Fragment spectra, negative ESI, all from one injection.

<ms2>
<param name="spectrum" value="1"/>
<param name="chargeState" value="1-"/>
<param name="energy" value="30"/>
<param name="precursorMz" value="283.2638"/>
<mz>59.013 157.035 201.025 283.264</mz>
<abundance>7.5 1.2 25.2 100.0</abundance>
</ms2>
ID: Ion formula probably C18H35O2-. Retention 8.8 min.

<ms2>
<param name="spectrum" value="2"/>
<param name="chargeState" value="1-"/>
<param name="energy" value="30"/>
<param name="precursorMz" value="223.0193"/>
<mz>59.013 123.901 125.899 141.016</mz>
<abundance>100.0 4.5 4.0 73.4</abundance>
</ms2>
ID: Likely salt cluster ion: C6H9O6Na2-. Retention 8.8 min.

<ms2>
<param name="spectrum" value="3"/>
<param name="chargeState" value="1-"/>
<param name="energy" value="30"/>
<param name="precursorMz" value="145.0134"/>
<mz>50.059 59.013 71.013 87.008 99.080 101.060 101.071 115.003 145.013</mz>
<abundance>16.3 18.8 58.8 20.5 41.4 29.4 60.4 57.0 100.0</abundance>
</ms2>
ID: Ion formula probably C5H5O5-. The spectrum may be mixed. Retention 8.8 min.
Annotated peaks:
- 59.013 C2H3O2- loss of C3H2O3
- 71.013 C3H3O2- loss of C2H2O3
- 87.008 C3H3O3- loss of C2H2O2
- 115.003 C4H3O4- loss of CH2O
- 145.013 precursor

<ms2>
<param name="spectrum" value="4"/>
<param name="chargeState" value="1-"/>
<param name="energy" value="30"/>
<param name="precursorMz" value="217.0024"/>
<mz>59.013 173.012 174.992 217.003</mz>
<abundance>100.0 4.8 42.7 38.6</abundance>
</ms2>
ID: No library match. Tentative formulas, best first: C4H11O6P2- (score 0.38, explains 89%); C5H5N4O4S- (score 0.12, explains 95%). Neutral losses: C2H2O to 174.992. Retention 8.8 min.

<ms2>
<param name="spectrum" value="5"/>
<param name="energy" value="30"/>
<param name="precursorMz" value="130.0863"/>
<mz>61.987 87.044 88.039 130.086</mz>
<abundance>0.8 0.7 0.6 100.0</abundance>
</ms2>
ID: Ion formula probably C6H12NO2-. Retention 8.9 min.
Annotated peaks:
- 87.044 C4H7O2- loss of C2H5N
- 88.039 C3H6NO2- loss of C3H6
- 130.086 precursor

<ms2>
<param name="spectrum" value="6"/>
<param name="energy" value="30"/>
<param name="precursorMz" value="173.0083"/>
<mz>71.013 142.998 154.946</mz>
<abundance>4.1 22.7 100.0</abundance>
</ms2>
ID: Ion formula C6H5O6-; adduct and structure open. This scan alone may not settle the call. Much of the strong signal is not assigned to this ion. The spectrum may be mixed. Retention 8.9 min.

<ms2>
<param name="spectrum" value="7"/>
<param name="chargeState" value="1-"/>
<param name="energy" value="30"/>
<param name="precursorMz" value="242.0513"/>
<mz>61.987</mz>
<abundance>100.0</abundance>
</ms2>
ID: Ion formula probably C6H12NO9-. This scan alone may not settle the call. Retention 8.9 min.

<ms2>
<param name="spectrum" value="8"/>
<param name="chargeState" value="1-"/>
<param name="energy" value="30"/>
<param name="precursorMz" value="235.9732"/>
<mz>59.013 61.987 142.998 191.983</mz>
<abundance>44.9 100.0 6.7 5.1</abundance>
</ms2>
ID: Likely salt cluster ion: C4H8NO6PK-. The spectrum may be mixed. Retention 8.9 min.

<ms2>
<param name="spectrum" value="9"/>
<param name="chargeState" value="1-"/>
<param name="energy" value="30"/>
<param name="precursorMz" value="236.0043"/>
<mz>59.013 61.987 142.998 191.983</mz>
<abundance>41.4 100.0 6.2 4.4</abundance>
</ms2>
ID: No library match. Tentative formulas, best first: C6H6NO9- (score 0.72, explains 73%); C7H10NO4S2- (score 0.27, explains 77%). Under C6H6NO9-: assigned ions: 142.998 C5H3O5-, 59.013 C2H3O2-. Retention 8.9 min.

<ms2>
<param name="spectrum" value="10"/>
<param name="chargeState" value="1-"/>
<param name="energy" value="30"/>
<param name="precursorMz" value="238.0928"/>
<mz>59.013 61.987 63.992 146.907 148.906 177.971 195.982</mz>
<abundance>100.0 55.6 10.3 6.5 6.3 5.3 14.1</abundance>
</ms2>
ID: Ion formula C8H16NO7-; adduct and structure open. This scan alone may not settle the call. Retention 8.9 min.
Annotated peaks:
- 59.013 C2H3O2-

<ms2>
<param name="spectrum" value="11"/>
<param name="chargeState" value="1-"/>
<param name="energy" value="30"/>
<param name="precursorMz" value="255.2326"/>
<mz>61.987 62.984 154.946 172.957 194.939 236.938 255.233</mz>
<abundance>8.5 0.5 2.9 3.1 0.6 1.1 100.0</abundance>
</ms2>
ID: Ion formula C16H31O2-; adduct and structure open. This scan alone may not settle the call. Retention 8.9 min.

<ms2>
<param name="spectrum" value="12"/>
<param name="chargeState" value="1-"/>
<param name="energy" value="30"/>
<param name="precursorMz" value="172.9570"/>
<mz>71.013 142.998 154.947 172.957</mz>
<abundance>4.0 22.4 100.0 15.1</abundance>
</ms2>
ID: Reads as inorganic or metal-containing ion. Retention 8.9 min.

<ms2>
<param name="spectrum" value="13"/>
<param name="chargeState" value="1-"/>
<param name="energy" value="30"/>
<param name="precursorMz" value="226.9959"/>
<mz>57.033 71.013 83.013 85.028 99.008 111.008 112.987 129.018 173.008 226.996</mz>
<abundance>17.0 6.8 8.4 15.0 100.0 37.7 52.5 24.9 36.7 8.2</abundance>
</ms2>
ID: Likely formula C6H9ClO7 ([M-H]-, ion C6H8ClO7-). Retention 8.9 min.
Possible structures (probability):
- O=C1OC(C(O)CO)C2(O)OC12O as [M+Cl]-: 0.08
- 5-[(1S)-1,2-dihydroxyethyl]-4-hydroperoxyoxolane-2,3-dione, O=C1OC(C(O)CO)C(OO)C1=O as [M+Cl]-: 0.07
- 5-[(1S)-1,2-dihydroxyethyl]-3,3-dihydroxyoxolane-2,4-dione, O=C1OC(C(O)CO)C(=O)C1(O)O as [M+Cl]-: 0.06
- O=C(O)C(O)C(O)C(Cl)C(O)C(=O)O as [M-H]- (in silico): 0.04
- something else: 0.75
Annotated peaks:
- 57.033 C3H5O-
- 71.013 C3H3O2-
- 83.013 C4H3O2-
- 85.028 C4H5O2-
- 99.008 C4H3O3-
- 111.008 C5H3O3-
- 112.987 C4HO4-
- 129.018 C5H5O4- loss of CH3ClO3
- 173.008 C6H5O6- loss of H3ClO
- 226.996 precursor

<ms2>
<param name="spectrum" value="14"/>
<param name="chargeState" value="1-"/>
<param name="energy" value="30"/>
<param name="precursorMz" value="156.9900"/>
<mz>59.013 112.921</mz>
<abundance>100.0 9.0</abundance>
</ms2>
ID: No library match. Formula: undetermined. Neutral losses: H3PO4 to 59.013. Retention 8.9 min.

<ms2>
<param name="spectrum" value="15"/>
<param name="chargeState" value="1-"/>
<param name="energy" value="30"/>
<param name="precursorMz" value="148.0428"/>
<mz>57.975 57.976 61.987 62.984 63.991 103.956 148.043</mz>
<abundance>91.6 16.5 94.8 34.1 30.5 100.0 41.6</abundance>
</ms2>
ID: Ion formula probably C5H10NO2S-. This spectrum alone may not be enough to confirm it. Much of the strong signal is not assigned to this ion. Retention 8.9 min.

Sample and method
Species: Mus musculus
Instrument: Thermo Q Exactive HF-X Orbitrap
Material: Liver
Treatment: fed (control)
Genotype: wild type
Method: HILIC negative mode
Extract: acetonitrile/methanol/water 4/4/2
Study: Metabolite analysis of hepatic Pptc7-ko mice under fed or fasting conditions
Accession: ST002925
